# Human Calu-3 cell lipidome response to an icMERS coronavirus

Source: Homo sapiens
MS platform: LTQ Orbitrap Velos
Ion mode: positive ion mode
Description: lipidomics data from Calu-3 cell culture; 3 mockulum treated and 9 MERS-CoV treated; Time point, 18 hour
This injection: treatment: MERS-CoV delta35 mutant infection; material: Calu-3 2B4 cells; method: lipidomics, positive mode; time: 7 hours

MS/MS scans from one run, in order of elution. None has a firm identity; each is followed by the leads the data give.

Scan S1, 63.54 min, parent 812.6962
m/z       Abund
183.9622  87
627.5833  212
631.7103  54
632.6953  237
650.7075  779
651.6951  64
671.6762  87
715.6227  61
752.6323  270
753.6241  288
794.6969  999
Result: Ion formula probably C48H94NO8+.

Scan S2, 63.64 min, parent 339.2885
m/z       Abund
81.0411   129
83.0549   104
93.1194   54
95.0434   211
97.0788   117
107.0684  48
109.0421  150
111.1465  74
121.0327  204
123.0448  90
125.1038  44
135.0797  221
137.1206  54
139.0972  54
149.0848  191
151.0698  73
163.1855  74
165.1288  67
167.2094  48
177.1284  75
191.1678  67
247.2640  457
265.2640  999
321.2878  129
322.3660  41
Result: Ion formula C21H39O3+; adduct and structure open. A better scan would help confirm this.

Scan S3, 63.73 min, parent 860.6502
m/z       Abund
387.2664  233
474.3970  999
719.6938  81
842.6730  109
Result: Ion formula C51H91NO7P+; adduct and structure open. A better scan would help confirm this.
Assigned peaks: m/z 387.2664 C21H40O4P+

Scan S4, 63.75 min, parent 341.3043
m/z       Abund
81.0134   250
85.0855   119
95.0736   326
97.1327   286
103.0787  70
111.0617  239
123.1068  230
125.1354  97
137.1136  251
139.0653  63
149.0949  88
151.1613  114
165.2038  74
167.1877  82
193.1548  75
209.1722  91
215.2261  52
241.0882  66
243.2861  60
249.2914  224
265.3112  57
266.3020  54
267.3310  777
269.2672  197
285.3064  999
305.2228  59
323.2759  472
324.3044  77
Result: Ion formula C21H41O3+; adduct and structure open. A better scan would help confirm this.

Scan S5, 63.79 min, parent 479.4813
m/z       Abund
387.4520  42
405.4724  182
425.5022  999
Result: Ion formula probably C32H63O2+. A better scan would help confirm this. Much of the strong signal is not assigned to this ion.

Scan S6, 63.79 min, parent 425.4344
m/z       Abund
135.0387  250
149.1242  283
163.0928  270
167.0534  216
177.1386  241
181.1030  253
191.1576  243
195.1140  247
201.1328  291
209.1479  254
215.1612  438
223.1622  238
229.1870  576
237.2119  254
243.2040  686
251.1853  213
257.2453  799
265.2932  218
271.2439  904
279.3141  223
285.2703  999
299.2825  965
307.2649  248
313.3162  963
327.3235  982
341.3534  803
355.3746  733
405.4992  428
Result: Ion formula probably C28H57O2+. Much of the strong signal is not assigned to this ion.

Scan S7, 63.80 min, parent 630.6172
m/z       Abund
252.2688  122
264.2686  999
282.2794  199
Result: Tentatively the lipid Cer 42:2;O2 (C42H81NO3, [M+H-H2O]+).
Assigned peaks: m/z 282.2794 C18H36NO+; m/z 264.2686 C18H34N+; m/z 252.2688 C17H34N+

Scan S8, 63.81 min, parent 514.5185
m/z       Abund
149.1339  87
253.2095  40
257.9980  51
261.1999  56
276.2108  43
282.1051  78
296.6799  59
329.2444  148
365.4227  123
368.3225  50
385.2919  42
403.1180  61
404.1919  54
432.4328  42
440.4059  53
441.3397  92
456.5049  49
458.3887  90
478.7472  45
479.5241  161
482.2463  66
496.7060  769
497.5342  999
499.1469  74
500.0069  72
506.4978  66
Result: Ion formula probably C32H68NO3+. A better scan would help confirm this. Much of the strong signal is not assigned to this ion.

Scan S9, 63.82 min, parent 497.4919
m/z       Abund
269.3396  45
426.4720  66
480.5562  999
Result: Ion formula probably C32H65O3+. A better scan would help confirm this. Much of the strong signal is not assigned to this ion.

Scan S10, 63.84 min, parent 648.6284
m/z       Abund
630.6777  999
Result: Ion formula C42H82NO3+; adduct and structure open. A better scan would help confirm this. Much of the strong signal is not assigned to this ion.

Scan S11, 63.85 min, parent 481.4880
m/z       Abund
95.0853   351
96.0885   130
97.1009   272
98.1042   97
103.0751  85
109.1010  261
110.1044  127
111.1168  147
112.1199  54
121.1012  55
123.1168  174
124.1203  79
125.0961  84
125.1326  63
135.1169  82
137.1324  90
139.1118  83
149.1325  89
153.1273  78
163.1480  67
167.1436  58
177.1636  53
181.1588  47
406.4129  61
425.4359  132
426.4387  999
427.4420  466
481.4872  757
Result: Low-mass fragments fit 167.1436 C11H19O+, 163.1480 C12H19+, 153.1273 C10H17O+, 149.1325 C11H17+, 139.1118 C9H15O+, 137.1324 C10H17+, 135.1169 C10H15+, 125.1326 C9H17+, 125.0961 C8H13O+, 123.1168 C9H15+, 121.1012 C9H13+, 111.1168 C8H15+, 109.1010 C8H13+, 103.0751 C5H11O2+, 97.1009 C7H13+, 95.0853 C7H11+.

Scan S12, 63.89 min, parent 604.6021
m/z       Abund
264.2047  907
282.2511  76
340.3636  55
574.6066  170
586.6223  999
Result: Ion formula C40H78NO2+; adduct and structure open. A better scan would help confirm this. Much of the strong signal is not assigned to this ion.

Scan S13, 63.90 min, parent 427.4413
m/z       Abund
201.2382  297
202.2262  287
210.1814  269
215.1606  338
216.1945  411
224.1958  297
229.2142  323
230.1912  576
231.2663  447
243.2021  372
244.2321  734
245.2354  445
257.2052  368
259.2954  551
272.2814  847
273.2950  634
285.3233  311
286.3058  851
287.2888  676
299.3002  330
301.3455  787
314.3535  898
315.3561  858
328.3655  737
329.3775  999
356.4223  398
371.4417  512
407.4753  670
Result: No confident match or formula.

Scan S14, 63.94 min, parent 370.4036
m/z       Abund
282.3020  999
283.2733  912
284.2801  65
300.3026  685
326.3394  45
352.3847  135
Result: Ion formula C24H52NO+; adduct and structure open. A better scan would help confirm this. Much of the strong signal is not assigned to this ion.

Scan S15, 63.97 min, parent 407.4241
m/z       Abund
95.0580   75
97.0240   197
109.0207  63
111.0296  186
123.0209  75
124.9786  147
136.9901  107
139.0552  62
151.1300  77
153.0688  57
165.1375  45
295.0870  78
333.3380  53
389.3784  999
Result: Ion formula C28H55O+; adduct and structure open. A better scan would help confirm this. Much of the strong signal is not assigned to this ion.

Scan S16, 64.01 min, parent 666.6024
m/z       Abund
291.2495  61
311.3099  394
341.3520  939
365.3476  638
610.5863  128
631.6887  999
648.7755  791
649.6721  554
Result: Ion formula C41H80NO5+; adduct and structure open. A better scan would help confirm this. Much of the strong signal is not assigned to this ion.

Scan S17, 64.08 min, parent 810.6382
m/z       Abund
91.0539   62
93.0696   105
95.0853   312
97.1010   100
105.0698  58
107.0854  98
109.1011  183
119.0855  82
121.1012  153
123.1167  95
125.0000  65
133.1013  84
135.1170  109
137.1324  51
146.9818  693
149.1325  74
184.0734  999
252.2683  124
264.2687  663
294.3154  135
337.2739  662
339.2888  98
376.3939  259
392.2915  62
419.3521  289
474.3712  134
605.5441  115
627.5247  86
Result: Ion formula probably C47H89NO7P+.
Assigned peaks: m/z 474.3712 C26H53NO4P+; m/z 419.3521 C27H47O3+; m/z 392.2915 C20H43NO4P+; m/z 376.3939 C26H50N+; m/z 339.2888 C21H39O3+; m/z 337.2739 C21H37O3+; m/z 294.3154 C20H40N+; m/z 264.2687 C18H34N+; m/z 252.2683 C17H34N+; m/z 184.0734 C5H15NO4P+; m/z 149.1325 C11H17+; m/z 137.1324 C10H17+; m/z 135.1170 C10H15+; m/z 133.1013 C10H13+; m/z 125.0000 C2H6O4P+; m/z 123.1167 C9H15+; m/z 121.1012 C9H13+; m/z 119.0855 C9H11+; m/z 109.1011 C8H13+; m/z 107.0854 C8H11+; m/z 105.0698 C8H9+; m/z 97.1010 C7H13+; m/z 95.0853 C7H11+; m/z 93.0696 C7H9+; m/z 91.0539 C7H7+

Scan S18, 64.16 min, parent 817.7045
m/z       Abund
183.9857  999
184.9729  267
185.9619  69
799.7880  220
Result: Ion formula probably C47H96N2O6P+. What was isolated is the M+2 isotope of that ion.

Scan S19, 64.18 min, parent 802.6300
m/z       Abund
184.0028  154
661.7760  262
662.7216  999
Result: Ion formula C45H89NO8P+; adduct and structure open. A better scan would help confirm this. Much of the strong signal is not assigned to this ion.
